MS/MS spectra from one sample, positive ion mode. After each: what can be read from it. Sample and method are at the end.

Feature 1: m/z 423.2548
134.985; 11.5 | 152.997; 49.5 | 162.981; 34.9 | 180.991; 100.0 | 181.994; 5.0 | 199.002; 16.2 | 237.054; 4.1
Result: Tentatively dibutyl 2-dibutoxyphosphorylbutanedioate, CCCCOC(=O)CC(C(=O)OCCCC)P(=O)(OCCCC)OCCCC (C20H39O7P, [M+H]+). A better scan would help confirm this. Estimated probability 0.55. Retention time: 7.5 min.
Assigned peaks: 134.985 C3H4O4P+; 152.997 C3H6O5P+; 162.981 C4H4O5P+; 180.991 C4H6O6P+; 237.054 C8H14O6P+
Structure candidates for C20H39O7P [M+H]+, most likely first: dibutyl 2-dibutoxyphosphorylbutanedioate, CCCCOC(=O)CC(C(=O)OCCCC)P(=O)(OCCCC)OCCCC 55%; not listed 45%

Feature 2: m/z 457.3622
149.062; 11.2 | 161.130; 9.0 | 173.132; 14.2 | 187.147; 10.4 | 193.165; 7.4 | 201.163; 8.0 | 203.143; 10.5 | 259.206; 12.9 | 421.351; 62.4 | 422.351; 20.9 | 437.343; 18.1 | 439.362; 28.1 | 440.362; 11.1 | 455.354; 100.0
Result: Best ion formula, uncertain: C30H47O3+. The selected precursor is its M+2 isotope peak. Estimated probability 0.69. Retention time: 8.1 min.

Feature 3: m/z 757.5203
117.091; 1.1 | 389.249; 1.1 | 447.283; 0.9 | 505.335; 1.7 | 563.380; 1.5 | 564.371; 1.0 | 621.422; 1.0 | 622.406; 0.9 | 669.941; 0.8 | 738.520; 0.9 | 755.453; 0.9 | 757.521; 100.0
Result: Best ion formula, uncertain: C42H75N2NaO6P+. Another ion of the same compound would help confirm this. Retention time: 9.4 min.

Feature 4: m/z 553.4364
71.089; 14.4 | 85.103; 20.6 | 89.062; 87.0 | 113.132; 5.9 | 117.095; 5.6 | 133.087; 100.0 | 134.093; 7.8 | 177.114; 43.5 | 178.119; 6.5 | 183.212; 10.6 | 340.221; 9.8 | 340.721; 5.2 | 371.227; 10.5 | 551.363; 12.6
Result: Ion C29H61O9+, likely [M+H]+ of C29H60O9; structure open. A better scan would help confirm this. Estimated probability 0.83. Retention time: 7.6 min.
Assigned peaks: 85.103 C6H13+; 89.062 C4H9O2+; 113.132 C8H17+; 133.087 C6H13O3+; 177.114 C8H17O4+; 183.212 C13H27+; 371.227 C16H35O9+
Structure candidates for C29H60O9 [M+H]+, most likely first: CCCCCCCCCCCCCOCCOCCOCCOCCOCCOCCOCCOCCO 29%; CC(C)CCCCCCCCCCOCCOCCOCCOCCOCCOCCOCCOCCO 4%; not listed 67%

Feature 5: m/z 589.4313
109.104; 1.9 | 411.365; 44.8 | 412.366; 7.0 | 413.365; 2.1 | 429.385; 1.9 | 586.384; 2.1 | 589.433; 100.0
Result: [M+Na]+ of C30H62O9; a weak lead is CCCCCCCCCCCCCCOCCOCCOCCOCCOCCOCCOCCOCCO or something close to it. Likely class: Organooxygen compounds. Another ion of the same compound would help confirm this. Estimated probability 0.59. Retention time: 8.1 min.
Assigned peaks: 413.365 C25H49O4+; 589.433 C30H62NaO9+ (precursor)

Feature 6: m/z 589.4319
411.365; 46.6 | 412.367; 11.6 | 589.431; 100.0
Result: [M+Na]+ of C30H62O9; a weak lead is CCCCCCCCCCCCCCOCCOCCOCCOCCOCCOCCOCCOCCO or something close to it. Another ion of the same compound would help confirm this. Estimated probability 0.50. Retention time: 8.0 min.

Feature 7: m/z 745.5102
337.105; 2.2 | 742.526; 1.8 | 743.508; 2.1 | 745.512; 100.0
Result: Composition C38H74NaO12+; not identified further. Another ion of the same compound would help confirm this. Retention time: 8.4 min.

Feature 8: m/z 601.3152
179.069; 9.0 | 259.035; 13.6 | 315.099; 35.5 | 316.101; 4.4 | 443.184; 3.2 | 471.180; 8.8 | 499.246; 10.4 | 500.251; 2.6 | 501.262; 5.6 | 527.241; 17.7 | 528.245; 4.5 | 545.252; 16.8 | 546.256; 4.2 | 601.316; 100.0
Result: Ion C28H51NaO10P+, likely [M+Na]+ of C28H51O10P; structure open. A better scan would help confirm this. Estimated probability 0.77. Retention time: 8.2 min.
Assigned peaks: 443.184 C19H33NaO8P+; 471.180 C20H33NaO9P+; 527.241 C24H41NaO9P+; 545.252 C24H43NaO10P+; 601.316 C28H51NaO10P+ (precursor)

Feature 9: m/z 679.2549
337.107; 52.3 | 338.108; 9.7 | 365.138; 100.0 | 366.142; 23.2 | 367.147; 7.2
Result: Tentative formulas, best first: C40H39O10+ (90% of fragment height). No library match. Retention time: 8.5 min.

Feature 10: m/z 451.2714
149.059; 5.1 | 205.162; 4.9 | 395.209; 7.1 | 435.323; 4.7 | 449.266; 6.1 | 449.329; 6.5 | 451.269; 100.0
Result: Best ion formula, uncertain: C23H40NaO7+. Another ion of the same compound would help confirm this. Retention time: 7.8 min.

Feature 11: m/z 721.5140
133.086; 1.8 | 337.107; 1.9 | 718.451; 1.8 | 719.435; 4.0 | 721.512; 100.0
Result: Best ion formula, uncertain: C36H74NaO12+. Another ion of the same compound would help confirm this. Retention time: 7.9 min.

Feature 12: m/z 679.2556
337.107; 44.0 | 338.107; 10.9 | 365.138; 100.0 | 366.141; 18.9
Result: Tentative formulas, best first: C40H39O10+ (85% of fragment height); C33H43O15+ (88% of fragment height). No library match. Retention time: 8.5 min.

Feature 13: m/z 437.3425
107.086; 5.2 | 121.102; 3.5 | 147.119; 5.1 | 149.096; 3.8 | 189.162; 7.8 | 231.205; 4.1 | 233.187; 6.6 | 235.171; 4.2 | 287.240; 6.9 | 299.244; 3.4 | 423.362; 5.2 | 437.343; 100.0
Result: Ion C30H45O2+, likely [M+H]+ of C30H44O2; structure open. Estimated probability 0.74. Retention time: 8.9 min.
Assigned peaks: 107.086 C8H11+; 121.102 C9H13+; 147.119 C11H15+; 149.096 C10H13O+; 189.162 C14H21+; 235.171 C15H23O2+; 287.240 C20H31O+; 437.343 C30H45O2+ (precursor)
Structure candidates for C30H48O4 [M+H-2H2O]+, most likely first: Hederagenin, CC1(C)CCC2(C(=O)O)CCC3(C)C(=CCC4C5(C)CCC(O)C(C)(CO)C5CCC43C)C2C1 18%; not listed 82%

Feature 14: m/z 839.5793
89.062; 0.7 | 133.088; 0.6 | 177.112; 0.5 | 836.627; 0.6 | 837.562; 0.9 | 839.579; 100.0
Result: Best ion formula, uncertain: C41H84NaO15+. A better scan would help confirm this. Retention time: 7.4 min.

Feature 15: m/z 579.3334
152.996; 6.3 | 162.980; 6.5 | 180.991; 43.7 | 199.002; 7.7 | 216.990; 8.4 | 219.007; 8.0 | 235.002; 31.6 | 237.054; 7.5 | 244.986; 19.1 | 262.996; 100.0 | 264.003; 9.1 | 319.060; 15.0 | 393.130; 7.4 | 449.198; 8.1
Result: Ion C28H52O10P+, likely [M+H]+ of C28H51O10P; structure open. A better scan would help confirm this. Estimated probability 0.77. Retention time: 8.2 min.
Assigned peaks: 152.996 C3H6O5P+; 162.980 C4H4O5P+; 180.991 C4H6O6P+; 216.990 C7H6O6P+; 244.986 C8H6O7P+; 393.130 C16H26O9P+; 449.198 C20H34O9P+
Structure candidates for C28H51O10P [M+H]+, most likely first: CCCCOC(=O)CC(C(=O)OCCCC)P(=O)(OCCCC)C(CC(=O)OCCCC)C(=O)OCCCC (in silico) 13%; not listed 87%

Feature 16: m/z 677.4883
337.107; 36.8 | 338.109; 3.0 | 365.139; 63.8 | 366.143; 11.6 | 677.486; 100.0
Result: Best ion formula, uncertain: C34H70NaO11+. Another ion of the same compound would help confirm this. Retention time: 7.8 min.

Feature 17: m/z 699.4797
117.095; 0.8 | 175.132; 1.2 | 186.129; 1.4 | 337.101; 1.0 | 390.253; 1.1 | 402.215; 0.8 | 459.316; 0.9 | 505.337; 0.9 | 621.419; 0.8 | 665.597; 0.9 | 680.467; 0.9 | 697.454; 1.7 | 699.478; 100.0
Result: Best ion formula, uncertain: C38H69NO8P+. The selected precursor is its M+1 isotope peak. Retention time: 9.0 min.

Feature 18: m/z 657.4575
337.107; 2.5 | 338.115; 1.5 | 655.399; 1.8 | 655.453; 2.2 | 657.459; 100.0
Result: Composition C34H66NaO10+; not identified further. A better scan would help confirm this. Retention time: 8.5 min.

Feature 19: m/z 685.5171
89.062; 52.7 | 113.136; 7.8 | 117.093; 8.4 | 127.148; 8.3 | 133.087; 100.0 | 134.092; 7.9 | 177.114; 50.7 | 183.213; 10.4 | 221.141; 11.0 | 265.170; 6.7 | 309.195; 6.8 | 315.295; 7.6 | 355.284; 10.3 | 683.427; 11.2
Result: Ion C35H73O12+, likely [M+H]+ of C35H72O12; structure open. Estimated probability 0.88. Retention time: 7.4 min.
Assigned peaks: 127.148 C9H19+; 133.087 C6H13O3+; 177.114 C8H17O4+; 183.213 C13H27+; 221.141 C10H21O5+; 309.195 C14H29O7+; 355.284 C21H39O4+
Structure candidates for C35H72O12 [M+H]+, most likely first: CCCCCCCCCCCCCOCCOCCOCCOCCOCCOCCOCCOCCOCCOCCOCCO 42%; CC(C)CCCCCCCCCCOCCOCCOCCOCCOCCOCCOCCOCCOCCOCCOCCO 5%; not listed 53%

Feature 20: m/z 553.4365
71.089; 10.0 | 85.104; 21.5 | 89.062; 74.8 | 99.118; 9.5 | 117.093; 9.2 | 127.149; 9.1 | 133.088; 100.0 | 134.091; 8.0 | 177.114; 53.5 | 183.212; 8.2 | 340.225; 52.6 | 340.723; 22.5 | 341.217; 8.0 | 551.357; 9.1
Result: Composition C29H61O9+; not identified further. A better scan would help confirm this. Much of the strong signal is not assigned to this ion. Retention time: 7.5 min.

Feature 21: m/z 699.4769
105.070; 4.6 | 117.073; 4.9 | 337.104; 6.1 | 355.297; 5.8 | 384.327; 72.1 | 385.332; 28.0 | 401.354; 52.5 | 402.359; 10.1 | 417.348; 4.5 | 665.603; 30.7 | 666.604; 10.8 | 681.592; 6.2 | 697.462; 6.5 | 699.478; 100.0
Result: Tentatively the lipid PC 30:4 (C38H68NO8P, [M+H]+). The selected precursor is its M+1 isotope peak. Estimated probability 0.58. Retention time: 9.1 min.

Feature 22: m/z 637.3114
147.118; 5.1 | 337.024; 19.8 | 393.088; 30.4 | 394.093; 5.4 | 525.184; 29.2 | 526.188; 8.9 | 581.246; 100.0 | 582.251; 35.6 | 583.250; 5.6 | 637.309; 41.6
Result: Neutral losses: C4H8 to 581.246. Tentative formulas, best first: C29H49O15+ (91% of fragment height). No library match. Retention time: 8.3 min.

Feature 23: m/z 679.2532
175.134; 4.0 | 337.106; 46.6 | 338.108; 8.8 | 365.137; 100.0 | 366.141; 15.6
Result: Tentative formulas, best first: C40H39O10+ (85% of fragment height). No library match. Retention time: 9.0 min.

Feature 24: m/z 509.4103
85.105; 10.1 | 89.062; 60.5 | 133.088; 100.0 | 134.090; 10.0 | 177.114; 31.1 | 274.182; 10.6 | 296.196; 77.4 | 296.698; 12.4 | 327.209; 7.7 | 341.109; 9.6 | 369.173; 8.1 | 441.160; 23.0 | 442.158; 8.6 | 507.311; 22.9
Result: Ion C27H57O8+, likely [M+H]+ of C27H56O8; structure open. A better scan would help confirm this. Estimated probability 0.81. Retention time: 7.5 min.
Structure candidates for C27H56O8 [M+H]+, most likely first: CCCCCCCCCCCCCOCCOCCOCCOCCOCCOCCOCCO 10%; CC(C)CCCCCCCCCCOCCOCCOCCOCCOCCOCCOCCO 8%; not listed 82%

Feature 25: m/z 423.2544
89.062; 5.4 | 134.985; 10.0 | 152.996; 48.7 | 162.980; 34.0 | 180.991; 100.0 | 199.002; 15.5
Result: Best ion formula, uncertain: C20H40O7P+. A better scan would help confirm this. Estimated probability 0.62. Retention time: 7.6 min.
Assigned peaks: 89.062 C4H9O2+; 134.985 C3H4O4P+; 152.996 C3H6O5P+; 162.980 C4H4O5P+; 180.991 C4H6O6P+
Structure candidates for C20H39O7P [M+H]+, most likely first: dibutyl 2-dibutoxyphosphorylbutanedioate, CCCCOC(=O)CC(C(=O)OCCCC)P(=O)(OCCCC)OCCCC 29%; not listed 71%

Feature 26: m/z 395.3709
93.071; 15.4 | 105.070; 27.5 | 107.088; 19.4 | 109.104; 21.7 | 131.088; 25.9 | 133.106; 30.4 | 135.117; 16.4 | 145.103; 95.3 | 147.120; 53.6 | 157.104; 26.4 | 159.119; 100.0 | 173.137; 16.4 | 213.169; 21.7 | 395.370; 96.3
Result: Best ion formula, uncertain: C29H47+. A better scan would help confirm this. Estimated probability 0.89. Retention time: 7.8 min.
Assigned peaks: 93.071 C7H9+; 105.070 C8H9+; 107.088 C8H11+; 135.117 C10H15+; 145.103 C11H13+; 159.119 C12H15+; 395.370 C29H47+ (precursor)

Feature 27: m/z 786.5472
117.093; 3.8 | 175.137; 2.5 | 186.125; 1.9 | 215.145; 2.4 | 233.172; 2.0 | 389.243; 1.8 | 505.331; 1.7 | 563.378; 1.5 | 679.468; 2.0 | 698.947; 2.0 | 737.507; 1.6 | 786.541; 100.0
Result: Tentatively the lipid PC O-36:6 (C44H78NO7P, [M+Na]+). Another ion of the same compound would help confirm this. Estimated probability 0.57. Retention time: 9.5 min.
Assigned peaks: 117.093 C6H13O2+; 186.125 C11H17NNa+; 215.145 C15H19O+; 786.541 C44H78NNaO7P+ (precursor)

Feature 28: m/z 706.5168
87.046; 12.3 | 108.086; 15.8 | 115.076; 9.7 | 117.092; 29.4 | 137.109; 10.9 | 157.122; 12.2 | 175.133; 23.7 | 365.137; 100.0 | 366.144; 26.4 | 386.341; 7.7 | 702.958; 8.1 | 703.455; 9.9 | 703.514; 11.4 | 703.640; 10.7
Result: Best ion formula, uncertain: C41H73NO6P+. Another ion of the same compound would help confirm this. Retention time: 9.2 min.

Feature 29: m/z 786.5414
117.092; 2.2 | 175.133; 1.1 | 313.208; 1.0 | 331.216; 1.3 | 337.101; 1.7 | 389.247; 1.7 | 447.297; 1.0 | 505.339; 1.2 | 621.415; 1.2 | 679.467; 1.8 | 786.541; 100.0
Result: Likely the lipid PC O-36:6 (C44H78NO7P, [M+Na]+). Another ion of the same compound would help confirm this. Estimated probability 0.73. Retention time: 9.5 min.
Assigned peaks: 117.092 C6H13O2+; 175.133 C9H19O3+; 447.297 C25H45NaO3P+; 786.541 C44H78NNaO7P+ (precursor)

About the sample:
Organism or sample type: Homo sapiens
Mass spectrometer: maXis
Preparation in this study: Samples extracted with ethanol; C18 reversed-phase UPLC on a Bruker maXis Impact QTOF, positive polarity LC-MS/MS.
Clinical group: healthy late preterm infant
Method: C18 RP-UPLC maXis Impact positive mode
Material: skin swab
Repository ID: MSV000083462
